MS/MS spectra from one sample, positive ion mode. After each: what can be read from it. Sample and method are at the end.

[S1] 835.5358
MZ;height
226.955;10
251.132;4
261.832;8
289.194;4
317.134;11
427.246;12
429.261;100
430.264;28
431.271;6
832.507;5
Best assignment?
Tentative composition C48H76NaO10+. Estimated probability 0.83. RT = 500 s

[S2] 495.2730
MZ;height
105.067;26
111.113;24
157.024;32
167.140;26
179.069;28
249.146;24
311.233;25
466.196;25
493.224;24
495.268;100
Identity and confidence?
Tentative composition C37H35O+. Possibly formed in the source. RT = 518 s

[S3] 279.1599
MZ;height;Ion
119.085;13;C9H11+
123.043;17;C7H7O2+
124.050;17;
149.023;52;C8H5O3+
205.124;12;C13H17O2+
215.107;25;C14H15O2+
233.117;28;C14H17O3+
251.137;11;
277.142;15;
279.159;100;C16H23O4+ (precursor)
Which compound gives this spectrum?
Tentative composition C16H23O4+. Estimated probability 0.85. RT = 364 s.
Ranked candidates for C16H22O4 [M+H]+: Dibutyl phthalate, CCCCOC(=O)c1ccccc1C(=O)OCCCC: 6%; Octyl hydrogen phthalate, CCCCCCCCOC(=O)c1ccccc1C(=O)O: 4%; something else: 90%

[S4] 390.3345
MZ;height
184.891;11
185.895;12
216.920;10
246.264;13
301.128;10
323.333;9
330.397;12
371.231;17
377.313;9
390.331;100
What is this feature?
Tentative composition C23H45NNaO2+. Another ion of the same compound would help confirm this. RT = 657 s

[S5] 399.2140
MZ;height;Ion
131.085;26;
155.101;16;
165.053;17;
209.120;16;
245.181;17;
273.150;17;C17H21O3+
333.204;17;
351.215;18;
397.192;30;
399.216;100;C22H32NaO5+ (precursor)
What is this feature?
Tentative composition C22H32NaO5+. Estimated probability 0.66. RT = 211 s

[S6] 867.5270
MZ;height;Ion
269.149;10;C16H22NaO2+
287.082;10;
313.142;25;
314.145;16;
371.181;39;
399.210;33;
400.214;16;
445.254;100;
446.262;44;
447.265;15;
What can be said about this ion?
[M+Na]+ of C48H76O12, probably CC1CCC(C(C)C2CC3CCC(O3)C(C)C(=O)CC3CCC(O3)C(C)C(=O)OC(C(C)C3CCC(C)O3)CC3CCC(O3)C(C)C(=O)CC3CCC(O3)C(C)C(=O)O2)O1. Estimated probability 0.73. RT = 518 s

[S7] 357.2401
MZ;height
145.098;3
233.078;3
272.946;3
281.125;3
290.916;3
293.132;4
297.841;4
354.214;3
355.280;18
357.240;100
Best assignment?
Tentative composition C21H34NaO3+. Another ion of the same compound would help confirm this. RT = 487 s

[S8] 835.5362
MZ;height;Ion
209.071;9;
217.094;7;
220.933;9;
221.081;7;C12H13O4+
359.216;8;C20H32NaO4+
429.260;100;
430.261;31;
431.273;11;
441.260;7;
475.289;8;
Annotation?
Tentative composition C48H76NaO10+. Estimated probability 0.79. RT = 448 s

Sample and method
Source: Cyanobacteria
MS platform: maXis
Preparation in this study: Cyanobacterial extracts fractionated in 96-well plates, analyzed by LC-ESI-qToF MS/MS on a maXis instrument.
Sample: method: LC-ESI-qToF MS/MS, maXis
Project: Cyanobacteria
